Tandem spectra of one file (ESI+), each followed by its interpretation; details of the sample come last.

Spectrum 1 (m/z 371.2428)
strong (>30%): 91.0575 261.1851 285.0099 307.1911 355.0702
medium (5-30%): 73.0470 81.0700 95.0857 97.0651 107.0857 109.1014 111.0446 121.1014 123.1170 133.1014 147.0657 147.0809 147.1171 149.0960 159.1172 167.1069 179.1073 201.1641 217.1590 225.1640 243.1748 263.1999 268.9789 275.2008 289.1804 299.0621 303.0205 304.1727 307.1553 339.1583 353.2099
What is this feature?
Likely formula C20H34O6 ([M+H]+, ion C20H35O6+). RT 19.8 min.

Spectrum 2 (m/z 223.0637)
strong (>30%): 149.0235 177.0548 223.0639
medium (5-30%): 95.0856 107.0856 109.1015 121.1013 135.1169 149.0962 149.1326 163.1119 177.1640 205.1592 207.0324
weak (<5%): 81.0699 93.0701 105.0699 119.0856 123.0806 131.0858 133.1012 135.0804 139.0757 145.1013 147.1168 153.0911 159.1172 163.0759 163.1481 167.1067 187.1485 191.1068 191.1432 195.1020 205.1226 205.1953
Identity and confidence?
Fragments with one fitting formula: 107.0856 C8H11+, 95.0856 C7H11+. RT 19.9 min.

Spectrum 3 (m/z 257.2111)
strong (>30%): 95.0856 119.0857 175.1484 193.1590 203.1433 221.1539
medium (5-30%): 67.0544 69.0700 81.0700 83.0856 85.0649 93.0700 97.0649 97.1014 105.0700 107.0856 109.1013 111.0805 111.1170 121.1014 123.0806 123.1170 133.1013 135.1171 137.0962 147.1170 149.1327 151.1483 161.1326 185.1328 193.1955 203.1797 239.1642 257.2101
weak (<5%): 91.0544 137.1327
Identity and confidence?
Likely formula C15H28O3 ([M+H]+, ion C15H29O3+). Confidence 0.72. RT 19.9 min.
Fragment ions: 67.0544 C5H7+; 69.0700 C5H9+; 81.0700 C6H9+; 83.0856 C6H11+; 85.0649 C5H9O+; 91.0544 C7H7+; 93.0700 C7H9+; 95.0856 C7H11+; 97.0649 C6H9O+; 97.1014 C7H13+; 105.0700 C8H9+; 107.0856 C8H11+; 109.1013 C8H13+; 111.0805 C7H11O+; 111.1170 C8H15+; 119.0857 C9H11+; 121.1014 C9H13+; 123.0806 C8H11O+; 123.1170 C9H15+; 133.1013 C10H13+; 135.1171 C10H15+; 137.0962 C9H13O+; 137.1327 C10H17+; 151.1483 C11H19+; 161.1326 C12H17+; 175.1484 C13H19+; 193.1590 C13H21O+; 193.1955 C14H25+; 203.1797 C15H23+; 257.2101 C15H29O3+ precursor

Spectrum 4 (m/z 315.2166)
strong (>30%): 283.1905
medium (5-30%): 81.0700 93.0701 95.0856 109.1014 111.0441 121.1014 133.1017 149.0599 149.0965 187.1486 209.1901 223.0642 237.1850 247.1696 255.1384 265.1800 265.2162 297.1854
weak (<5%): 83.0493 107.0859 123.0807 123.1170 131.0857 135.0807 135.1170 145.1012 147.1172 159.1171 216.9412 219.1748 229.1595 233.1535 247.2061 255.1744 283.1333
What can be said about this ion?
Likely formula C17H30O5 ([M+H]+, ion C17H31O5+). Confidence 0.89. RT 19.9 min.
Fragment ions: 81.0700 C6H9+; 83.0493 C5H7O+; 93.0701 C7H9+; 95.0856 C7H11+; 107.0859 C8H11+; 109.1014 C8H13+; 111.0441 C6H7O2+; 121.1014 C9H13+; 123.0807 C8H11O+; 123.1170 C9H15+; 131.0857 C10H11+; 133.1017 C10H13+; 135.0807 C9H11O+; 135.1170 C10H15+; 145.1012 C11H13+; 147.1172 C11H15+; 149.0599 C9H9O2+; 149.0965 C10H13O+; 159.1171 C12H15+; 187.1486 C14H19+; 209.1901 C14H25O+; 219.1748 C15H23O+; 229.1595 C16H21O+; 233.1535 C15H21O2+; 237.1850 C15H25O2+; 247.1696 C16H23O2+; 265.1800 C16H25O3+; 283.1905 C16H27O4+

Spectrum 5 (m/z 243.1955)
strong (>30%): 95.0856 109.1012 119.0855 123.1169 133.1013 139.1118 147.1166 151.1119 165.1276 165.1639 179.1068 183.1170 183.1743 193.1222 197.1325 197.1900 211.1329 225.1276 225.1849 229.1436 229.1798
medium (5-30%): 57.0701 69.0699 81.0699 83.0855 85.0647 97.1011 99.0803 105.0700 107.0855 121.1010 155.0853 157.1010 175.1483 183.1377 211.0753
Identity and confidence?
Likely formula C14H26O3 ([M+H]+, ion C14H27O3+). Confidence 0.80. RT 19.9 min.
Fragment ions: 57.0701 C4H9+; 69.0699 C5H9+; 81.0699 C6H9+; 83.0855 C6H11+; 85.0647 C5H9O+; 95.0856 C7H11+; 97.1011 C7H13+; 99.0803 C6H11O+; 105.0700 C8H9+; 107.0855 C8H11+; 109.1012 C8H13+; 119.0855 C9H11+; 121.1010 C9H13+; 123.1169 C9H15+; 133.1013 C10H13+; 139.1118 C9H15O+; 147.1166 C11H15+; 165.1276 C11H17O+; 165.1639 C12H21+; 175.1483 C13H19+; 183.1377 C11H19O2+; 183.1743 C12H23O+; 197.1900 C13H25O+; 225.1849 C14H25O2+; 229.1798 C13H25O3+

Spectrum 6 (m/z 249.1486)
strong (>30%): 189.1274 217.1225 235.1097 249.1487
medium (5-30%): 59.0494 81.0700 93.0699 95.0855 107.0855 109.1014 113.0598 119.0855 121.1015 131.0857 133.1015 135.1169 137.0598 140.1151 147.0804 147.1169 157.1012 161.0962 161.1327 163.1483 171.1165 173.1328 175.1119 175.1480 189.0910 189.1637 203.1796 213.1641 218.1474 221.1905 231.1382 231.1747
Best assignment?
Likely formula C15H20O3 ([M+H]+, ion C15H21O3+). Confidence 0.84. RT 20.0 min.
Fragment ions: 59.0494 C3H7O+; 81.0700 C6H9+; 93.0699 C7H9+; 95.0855 C7H11+; 107.0855 C8H11+; 109.1014 C8H13+; 113.0598 C6H9O2+; 119.0855 C9H11+; 121.1015 C9H13+; 131.0857 C10H11+; 133.1015 C10H13+; 135.1169 C10H15+; 137.0598 C8H9O2+; 147.0804 C10H11O+; 147.1169 C11H15+; 157.1012 C12H13+; 161.0962 C11H13O+; 161.1327 C12H17+; 163.1483 C12H19+; 171.1165 C13H15+; 173.1328 C13H17+; 175.1119 C12H15O+; 175.1480 C13H19+; 189.0910 C12H13O2+; 189.1274 C13H17O+; 217.1225 C14H17O2+; 231.1382 C15H19O2+; 249.1487 C15H21O3+ precursor

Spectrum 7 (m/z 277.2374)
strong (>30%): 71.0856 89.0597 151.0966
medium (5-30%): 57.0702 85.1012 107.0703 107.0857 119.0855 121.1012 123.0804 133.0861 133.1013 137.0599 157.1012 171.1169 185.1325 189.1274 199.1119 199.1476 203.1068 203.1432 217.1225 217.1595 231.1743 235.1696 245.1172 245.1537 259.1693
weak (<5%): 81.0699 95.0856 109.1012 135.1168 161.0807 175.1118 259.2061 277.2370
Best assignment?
[M+H]+ of C15H32O4; a weak lead is 2-[2-(2-nonoxyethoxy)ethoxy]ethanol, CCCCCCCCCOCCOCCOCCO or something close to it. Confidence 0.50. RT 20.0 min.
Fragment ions: 57.0702 C4H9+; 71.0856 C5H11+; 81.0699 C6H9+; 85.1012 C6H13+; 95.0856 C7H11+; 107.0703 C4H11O3+; 107.0857 C8H11+; 109.1012 C8H13+; 119.0855 C9H11+; 121.1012 C9H13+; 123.0804 C8H11O+; 133.1013 C10H13+; 135.1168 C10H15+; 151.0966 C6H15O4+; 277.2370 C15H33O4+ precursor
Ranked candidates for C15H32O4 [M+H]+: 2-[2-(2-nonoxyethoxy)ethoxy]ethanol, CCCCCCCCCOCCOCCOCCO (0.25); something else (0.75)

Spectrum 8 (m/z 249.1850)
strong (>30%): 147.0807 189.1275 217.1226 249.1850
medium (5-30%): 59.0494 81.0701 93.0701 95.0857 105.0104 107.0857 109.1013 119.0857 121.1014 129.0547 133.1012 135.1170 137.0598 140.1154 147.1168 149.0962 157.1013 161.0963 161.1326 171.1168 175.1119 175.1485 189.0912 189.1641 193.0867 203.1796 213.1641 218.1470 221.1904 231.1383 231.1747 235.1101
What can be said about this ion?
The ion is C16H25O2+. Confidence 1.00. RT 20.0 min.
Fragment ions: 59.0494 C3H7O+; 81.0701 C6H9+; 93.0701 C7H9+; 95.0857 C7H11+; 107.0857 C8H11+; 109.1013 C8H13+; 119.0857 C9H11+; 121.1014 C9H13+; 133.1012 C10H13+; 135.1170 C10H15+; 137.0598 C8H9O2+; 147.0807 C10H11O+; 147.1168 C11H15+; 149.0962 C10H13O+; 161.0963 C11H13O+; 161.1326 C12H17+; 171.1168 C13H15+; 175.1119 C12H15O+; 175.1485 C13H19+; 189.1275 C13H17O+; 189.1641 C14H21+; 203.1796 C15H23+; 213.1641 C16H21+; 221.1904 C15H25O+; 231.1747 C16H23O+; 249.1850 C16H25O2+ precursor

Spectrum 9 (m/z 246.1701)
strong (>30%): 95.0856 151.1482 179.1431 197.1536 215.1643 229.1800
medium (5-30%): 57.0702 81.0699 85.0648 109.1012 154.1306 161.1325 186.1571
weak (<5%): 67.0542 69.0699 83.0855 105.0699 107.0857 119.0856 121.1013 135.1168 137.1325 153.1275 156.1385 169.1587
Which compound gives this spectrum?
Ion formula probably C12H24NO4+. RT 20.1 min.

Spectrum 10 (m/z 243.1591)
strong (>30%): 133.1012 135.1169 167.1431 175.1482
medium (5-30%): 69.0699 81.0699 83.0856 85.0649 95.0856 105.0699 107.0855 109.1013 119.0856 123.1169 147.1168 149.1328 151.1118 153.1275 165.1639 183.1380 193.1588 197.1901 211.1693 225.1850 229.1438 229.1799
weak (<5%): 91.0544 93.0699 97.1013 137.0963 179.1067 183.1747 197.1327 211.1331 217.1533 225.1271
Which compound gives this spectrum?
Likely formula C13H22O4 ([M+H]+, ion C13H23O4+). Confidence 0.85. RT 20.1 min.
Fragment ions: 69.0699 C5H9+; 81.0699 C6H9+; 83.0856 C6H11+; 85.0649 C5H9O+; 93.0699 C7H9+; 95.0856 C7H11+; 97.1013 C7H13+; 105.0699 C8H9+; 107.0855 C8H11+; 109.1013 C8H13+; 119.0856 C9H11+; 123.1169 C9H15+; 133.1012 C10H13+; 135.1169 C10H15+; 147.1168 C11H15+; 149.1328 C11H17+; 151.1118 C10H15O+; 153.1275 C10H17O+; 165.1639 C12H21+; 167.1431 C11H19O+; 179.1067 C11H15O2+; 183.1380 C11H19O2+; 229.1438 C12H21O4+

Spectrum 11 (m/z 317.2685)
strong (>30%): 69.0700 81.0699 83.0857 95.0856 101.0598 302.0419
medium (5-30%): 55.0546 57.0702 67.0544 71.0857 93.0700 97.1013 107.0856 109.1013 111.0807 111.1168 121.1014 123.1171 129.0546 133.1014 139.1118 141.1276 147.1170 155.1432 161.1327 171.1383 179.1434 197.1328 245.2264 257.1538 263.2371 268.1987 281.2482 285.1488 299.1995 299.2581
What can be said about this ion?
[M+H]+ of C18H36O4; a weak lead is 9,10-Dihydroxystearic acid, CCCCCCCCC(O)C(O)CCCCCCCC(=O)O or something close to it. Confidence 0.65. RT 20.1 min.
Fragment ions: 55.0546 C4H7+; 57.0702 C4H9+; 67.0544 C5H7+; 69.0700 C5H9+; 71.0857 C5H11+; 81.0699 C6H9+; 83.0857 C6H11+; 93.0700 C7H9+; 95.0856 C7H11+; 97.1013 C7H13+; 101.0598 C5H9O2+; 107.0856 C8H11+; 109.1013 C8H13+; 111.0807 C7H11O+; 111.1168 C8H15+; 121.1014 C9H13+; 123.1171 C9H15+; 129.0546 C6H9O3+; 133.1014 C10H13+; 139.1118 C9H15O+; 141.1276 C9H17O+; 147.1170 C11H15+; 155.1432 C10H19O+; 161.1327 C12H17+; 171.1383 C10H19O2+; 245.2264 C18H29+; 263.2371 C18H31O+; 281.2482 C18H33O2+; 299.2581 C18H35O3+

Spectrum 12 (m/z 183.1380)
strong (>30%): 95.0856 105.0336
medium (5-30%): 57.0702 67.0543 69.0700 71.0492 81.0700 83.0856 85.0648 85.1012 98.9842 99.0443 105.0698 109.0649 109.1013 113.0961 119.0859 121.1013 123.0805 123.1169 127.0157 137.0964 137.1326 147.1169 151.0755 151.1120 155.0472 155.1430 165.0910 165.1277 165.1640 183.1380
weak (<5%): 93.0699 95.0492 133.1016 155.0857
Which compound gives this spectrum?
Likely formula C11H18O2 ([M+H]+, ion C11H19O2+). Confidence 0.80. RT 20.2 min.
Fragment ions: 57.0702 C4H9+; 67.0543 C5H7+; 69.0700 C5H9+; 71.0492 C4H7O+; 81.0700 C6H9+; 83.0856 C6H11+; 85.0648 C5H9O+; 85.1012 C6H13+; 93.0699 C7H9+; 95.0492 C6H7O+; 95.0856 C7H11+; 99.0443 C5H7O2+; 105.0698 C8H9+; 109.0649 C7H9O+; 109.1013 C8H13+; 113.0961 C7H13O+; 119.0859 C9H11+; 121.1013 C9H13+; 123.0805 C8H11O+; 123.1169 C9H15+; 133.1016 C10H13+; 137.0964 C9H13O+; 137.1326 C10H17+; 147.1169 C11H15+; 151.1120 C10H15O+; 155.1430 C10H19O+; 165.1277 C11H17O+; 183.1380 C11H19O2+ precursor

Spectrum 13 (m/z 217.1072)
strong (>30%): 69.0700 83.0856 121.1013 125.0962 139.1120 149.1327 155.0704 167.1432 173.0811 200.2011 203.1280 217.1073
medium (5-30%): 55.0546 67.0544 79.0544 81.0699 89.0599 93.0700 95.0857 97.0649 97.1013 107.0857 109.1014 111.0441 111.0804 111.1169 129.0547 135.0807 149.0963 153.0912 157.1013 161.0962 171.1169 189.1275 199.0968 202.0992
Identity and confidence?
The ion is C10H17O5+. A better scan would help confirm this. Confidence 0.95. RT 20.2 min.
Fragment ions: 55.0546 C4H7+; 67.0544 C5H7+; 69.0700 C5H9+; 79.0544 C6H7+; 81.0699 C6H9+; 83.0856 C6H11+; 89.0599 C4H9O2+; 93.0700 C7H9+; 95.0857 C7H11+; 97.0649 C6H9O+; 97.1013 C7H13+; 107.0857 C8H11+; 109.1014 C8H13+; 111.0441 C6H7O2+; 111.0804 C7H11O+; 111.1169 C8H15+; 121.1013 C9H13+; 125.0962 C8H13O+; 129.0547 C6H9O3+; 135.0807 C9H11O+; 139.1120 C9H15O+; 153.0912 C9H13O2+; 155.0704 C8H11O3+; 173.0811 C8H13O4+; 199.0968 C10H15O4+; 217.1073 C10H17O5+ precursor

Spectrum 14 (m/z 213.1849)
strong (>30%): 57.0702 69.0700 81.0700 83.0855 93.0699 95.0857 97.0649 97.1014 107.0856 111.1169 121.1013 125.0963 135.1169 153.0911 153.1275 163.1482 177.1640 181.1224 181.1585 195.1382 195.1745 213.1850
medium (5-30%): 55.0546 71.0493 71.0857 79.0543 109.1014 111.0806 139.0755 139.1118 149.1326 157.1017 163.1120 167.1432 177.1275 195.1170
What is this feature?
Likely formula C13H24O2 ([M+H]+, ion C13H25O2+). Confidence 0.85. RT 20.2 min.
Fragment ions: 55.0546 C4H7+; 57.0702 C4H9+; 69.0700 C5H9+; 71.0493 C4H7O+; 71.0857 C5H11+; 79.0543 C6H7+; 81.0700 C6H9+; 83.0855 C6H11+; 93.0699 C7H9+; 95.0857 C7H11+; 97.0649 C6H9O+; 97.1014 C7H13+; 107.0856 C8H11+; 109.1014 C8H13+; 111.0806 C7H11O+; 111.1169 C8H15+; 125.0963 C8H13O+; 135.1169 C10H15+; 139.1118 C9H15O+; 149.1326 C11H17+; 153.1275 C10H17O+; 163.1482 C12H19+; 167.1432 C11H19O+; 177.1640 C13H21+; 181.1585 C12H21O+; 195.1745 C13H23O+; 213.1850 C13H25O2+ precursor

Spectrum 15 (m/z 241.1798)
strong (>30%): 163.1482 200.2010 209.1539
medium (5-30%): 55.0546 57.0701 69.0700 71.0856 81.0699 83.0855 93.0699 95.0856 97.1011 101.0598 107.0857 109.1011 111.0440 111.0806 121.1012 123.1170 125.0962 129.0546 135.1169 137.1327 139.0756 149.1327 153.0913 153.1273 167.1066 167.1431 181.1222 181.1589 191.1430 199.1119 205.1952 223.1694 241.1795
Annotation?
The ion is C14H25O3+. Confidence 0.99. RT 20.2 min.
Fragment ions: 55.0546 C4H7+; 57.0701 C4H9+; 69.0700 C5H9+; 71.0856 C5H11+; 81.0699 C6H9+; 83.0855 C6H11+; 93.0699 C7H9+; 95.0856 C7H11+; 97.1011 C7H13+; 101.0598 C5H9O2+; 107.0857 C8H11+; 109.1011 C8H13+; 111.0440 C6H7O2+; 111.0806 C7H11O+; 121.1012 C9H13+; 123.1170 C9H15+; 125.0962 C8H13O+; 129.0546 C6H9O3+; 135.1169 C10H15+; 137.1327 C10H17+; 139.0756 C8H11O2+; 149.1327 C11H17+; 153.0913 C9H13O2+; 153.1273 C10H17O+; 163.1482 C12H19+; 167.1066 C10H15O2+; 167.1431 C11H19O+; 181.1222 C11H17O2+; 181.1589 C12H21O+; 191.1430 C13H19O+; 209.1539 C13H21O2+; 223.1694 C14H23O2+; 241.1795 C14H25O3+ precursor

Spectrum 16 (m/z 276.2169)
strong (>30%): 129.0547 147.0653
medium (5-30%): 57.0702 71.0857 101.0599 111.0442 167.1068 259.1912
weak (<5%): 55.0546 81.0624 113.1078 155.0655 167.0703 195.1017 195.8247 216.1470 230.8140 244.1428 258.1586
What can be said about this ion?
[M+NH4]+ of C14H26O4; a weak lead is Mono(2-ethylhexyl) adipate, CCCCC(CC)COC(=O)CCCCC(=O)O or something close to it. Confidence 0.64. RT 20.2 min.
Fragment ions: 57.0702 C4H9+; 71.0857 C5H11+; 101.0599 C5H9O2+; 111.0442 C6H7O2+; 129.0547 C6H9O3+; 147.0653 C6H11O4+; 259.1912 C14H27O4+
Ranked candidates for C14H26O4 [M+NH4]+: Mono(2-ethylhexyl) adipate, CCCCC(CC)COC(=O)CCCCC(=O)O (0.26); something else (0.74)

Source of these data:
Listed for the study as a whole: Synechococcus, environmental samples
MS platform: Q Exactive HF
Preparation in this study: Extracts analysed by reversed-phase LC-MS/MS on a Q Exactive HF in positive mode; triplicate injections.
Run details: method: positive mode LC-MS/MS, Q Exactive HF
Dataset: DOM Interlab-LCMS 2021 - Lab24
